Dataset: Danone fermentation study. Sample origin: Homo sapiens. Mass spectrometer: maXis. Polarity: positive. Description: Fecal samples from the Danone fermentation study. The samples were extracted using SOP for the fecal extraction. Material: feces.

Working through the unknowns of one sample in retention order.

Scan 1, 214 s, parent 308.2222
122.064 : 3
123.068 : 2
136.073 : 2
150.092 : 1 "C9H12NO+"
165.132 : 2
165.917 : 1
179.131 : 5
180.068 : 2
190.951 : 3
192.134 : 4
218.072 : 1
255.167 : 2
262.215 : 2 "C17H28NO+ loss of CH2O2"
264.097 : 2
290.212 : 22 "C18H28NO2+ loss of H2O"
291.208 : 5
306.149 : 2
308.222 : 100 "C18H30NO3+ precursor"
Annotation: C18H30NO3+; most likely C18H29NO3 as [M+H]+. No structure assigned. Confidence 0.85.
Chance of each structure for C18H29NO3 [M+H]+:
  O=C(O)CC1(CN2CC3(CCCCC3)CC2=O)CCCCC1: 39%
  1-hydroxy-12-(5-hydroxy-6-methylpyridin-2-yl)dodecan-6-one, Cc1nc(CCCCCCC(=O)CCCCCO)ccc1O: 12%
  other: 49%

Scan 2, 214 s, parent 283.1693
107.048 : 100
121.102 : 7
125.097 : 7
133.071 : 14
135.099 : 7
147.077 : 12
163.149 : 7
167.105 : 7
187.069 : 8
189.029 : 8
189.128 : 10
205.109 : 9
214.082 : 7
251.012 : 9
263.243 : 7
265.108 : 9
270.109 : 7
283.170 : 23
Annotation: Best ion formula, uncertain: C19H23O2+. This scan alone may not settle the call.

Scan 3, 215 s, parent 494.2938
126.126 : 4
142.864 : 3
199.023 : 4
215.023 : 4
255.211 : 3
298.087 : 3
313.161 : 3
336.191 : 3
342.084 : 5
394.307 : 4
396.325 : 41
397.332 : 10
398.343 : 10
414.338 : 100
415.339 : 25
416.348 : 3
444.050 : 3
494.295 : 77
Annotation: Best ion formula, uncertain: C27H44NO5S+. This scan alone may not settle the call.

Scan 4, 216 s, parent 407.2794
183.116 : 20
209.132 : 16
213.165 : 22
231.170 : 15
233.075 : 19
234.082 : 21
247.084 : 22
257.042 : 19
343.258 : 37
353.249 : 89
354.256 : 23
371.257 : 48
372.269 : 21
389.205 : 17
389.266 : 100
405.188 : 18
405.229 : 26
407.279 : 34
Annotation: C24H39O5+; most likely C24H38O5 as [M+H]+. No structure assigned.

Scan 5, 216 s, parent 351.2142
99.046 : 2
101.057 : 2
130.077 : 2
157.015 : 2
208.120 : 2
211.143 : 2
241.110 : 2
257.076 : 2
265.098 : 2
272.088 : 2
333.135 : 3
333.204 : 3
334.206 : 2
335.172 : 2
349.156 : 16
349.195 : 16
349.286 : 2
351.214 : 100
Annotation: Best ion formula, uncertain: C20H31O5+. This scan alone may not settle the call.

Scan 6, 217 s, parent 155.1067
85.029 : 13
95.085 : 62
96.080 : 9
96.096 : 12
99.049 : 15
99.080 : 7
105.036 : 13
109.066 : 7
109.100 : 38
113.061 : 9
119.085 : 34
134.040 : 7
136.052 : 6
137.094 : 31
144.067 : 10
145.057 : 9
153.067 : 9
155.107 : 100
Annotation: Ion formula C9H15O2+; adduct and structure open. This scan alone may not settle the call.

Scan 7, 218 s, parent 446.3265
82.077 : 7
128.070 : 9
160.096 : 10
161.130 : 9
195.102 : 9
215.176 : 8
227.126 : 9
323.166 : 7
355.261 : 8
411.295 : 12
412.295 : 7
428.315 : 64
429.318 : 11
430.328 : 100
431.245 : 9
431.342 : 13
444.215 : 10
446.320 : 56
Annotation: Precursor loses H2O to 428.315.

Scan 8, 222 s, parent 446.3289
128.068 : 7
144.066 : 5 "C6H10NO3+"
145.105 : 5
149.030 : 6
158.114 : 6
160.097 : 6 "C7H14NO3+"
233.078 : 5
245.072 : 5
271.205 : 6 "C19H27O+"
285.058 : 4
323.012 : 7
347.147 : 4
393.226 : 5
416.461 : 5
428.317 : 100 "C27H42NO3+ loss of H2O"
429.320 : 17
430.329 : 17
431.343 : 5
Annotation: Ion formula C27H44NO4+; adduct and structure open. This scan alone may not settle the call. Confidence 0.97.

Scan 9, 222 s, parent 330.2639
95.087 : 4
100.113 : 9
105.034 : 8 "C7H5O+"
130.122 : 28 "C7H16NO+"
136.936 : 4
147.037 : 3
149.059 : 100 "C9H9O2+"
149.093 : 10
156.140 : 4
159.107 : 3
191.144 : 4
209.116 : 10
210.117 : 5
211.131 : 5
293.209 : 5
295.189 : 22
296.196 : 10
330.266 : 29 "C18H36NO4+ precursor"
Annotation: Best ion formula, uncertain: C18H36NO4+. Confidence 0.84.

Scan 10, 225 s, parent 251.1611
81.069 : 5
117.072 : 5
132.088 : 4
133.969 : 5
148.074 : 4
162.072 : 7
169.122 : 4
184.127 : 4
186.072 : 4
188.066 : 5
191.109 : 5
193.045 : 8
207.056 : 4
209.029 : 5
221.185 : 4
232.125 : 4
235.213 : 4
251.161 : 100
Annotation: Best ion formula, uncertain: C13H24NaO3+. This scan alone may not settle the call.

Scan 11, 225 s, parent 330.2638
105.042 : 3
109.097 : 5
130.121 : 4
132.058 : 3
136.929 : 4
142.160 : 4
144.138 : 43 "C8H18NO+"
149.059 : 100 "C9H9O2+"
166.125 : 3
197.054 : 3
209.115 : 3
210.109 : 3
260.024 : 4
295.189 : 3
295.231 : 4
311.159 : 4
312.247 : 4
330.262 : 20 "C18H36NO4+ precursor"
Annotation: C18H36NO4+; most likely C18H35NO4 as [M+H]+. No structure assigned. This scan alone may not settle the call. Confidence 0.70.

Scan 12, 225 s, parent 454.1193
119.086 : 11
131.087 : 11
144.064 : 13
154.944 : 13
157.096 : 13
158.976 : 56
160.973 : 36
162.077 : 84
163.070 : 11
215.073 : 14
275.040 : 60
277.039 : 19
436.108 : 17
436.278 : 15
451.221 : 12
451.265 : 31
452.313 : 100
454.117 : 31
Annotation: Precursor loses H2O to 436.108. By mass alone: 119.086 C9H11+.

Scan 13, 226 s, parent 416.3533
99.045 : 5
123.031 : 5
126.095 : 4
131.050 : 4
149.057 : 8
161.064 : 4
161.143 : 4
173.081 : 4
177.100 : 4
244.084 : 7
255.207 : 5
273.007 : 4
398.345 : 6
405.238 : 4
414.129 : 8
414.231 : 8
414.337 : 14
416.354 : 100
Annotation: Best ion formula, uncertain: C27H46NO2+.

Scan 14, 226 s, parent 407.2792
119.083 : 7
145.101 : 8 "C11H13+"
185.131 : 8 "C14H17+"
197.136 : 6
213.166 : 9
243.141 : 6
307.244 : 16
325.250 : 12 "C23H33O+ loss of CH6O4"
335.238 : 20 "C24H31O+ loss of H8O4"
353.248 : 100 "C24H33O2+ loss of 3 H2O"
354.251 : 17
371.257 : 50 "C24H35O3+ loss of 2 H2O"
372.259 : 12
373.217 : 7
389.268 : 68 "C24H37O4+ loss of H2O"
390.269 : 19
405.190 : 9
407.278 : 27 "C24H39O5+ precursor"
Annotation: Ion formula C24H39O5+; adduct and structure open. This scan alone may not settle the call. Confidence 0.98.
Chance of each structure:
  3-alpha-7-beta-12-keto, CC(CCC(=O)O)C1CCC2C3C(O)CC4CC(O)CCC4(C)C3CC(=O)C12C as [M+H]+: 7%
  3alpha,12beta-Dihydroxy-11-oxo-5beta-cholan-24-oic Acid, CC(CCC(=O)O)C1CCC2C3CCC4CC(O)CCC4(C)C3C(=O)C(O)C12C as [M+H]+: 7%
  CC(CCC(=O)O)C1CCC2C3C(O)C(O)C4CC(O)CCC4(C)C3CC(O)C12C as [M+H-H2O]+: 3%
  7-Ketodeoxycholic acid, CC(CCC(=O)O)C1CCC2C3C(=O)CC4CC(O)CCC4(C)C3CC(O)C12C as [M+H]+: 3%
  other: 80%

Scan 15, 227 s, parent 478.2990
380.331 : 100 "C27H42N+ loss of H2O4S"
381.335 : 31
382.339 : 6
398.341 : 34 "C27H44NO+ loss of SO3"
399.341 : 11
478.298 : 84 "C27H44NO4S+ precursor"
Annotation: Best ion formula, uncertain: C27H44NO4S+. Confidence 0.63.
